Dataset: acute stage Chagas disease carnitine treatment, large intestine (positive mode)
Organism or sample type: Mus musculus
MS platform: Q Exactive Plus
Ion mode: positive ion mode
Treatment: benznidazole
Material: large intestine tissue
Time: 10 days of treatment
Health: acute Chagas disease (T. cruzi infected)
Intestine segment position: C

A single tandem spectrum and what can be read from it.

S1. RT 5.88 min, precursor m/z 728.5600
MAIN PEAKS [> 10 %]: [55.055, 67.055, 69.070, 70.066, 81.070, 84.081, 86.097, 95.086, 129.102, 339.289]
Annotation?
Best ion formula, uncertain: C41H79NO7P+. This scan alone may not settle the call. Confidence 0.86.
Annotated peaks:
- 339.289 = C21H39O3+
- 95.086 = C7H11+
- 86.097 = C5H12N+
- 84.081 = C5H10N+
- 81.070 = C6H9+
- 70.066 = C4H8N+
- 69.070 = C5H9+
- 67.055 = C5H7+
- 55.055 = C4H7+
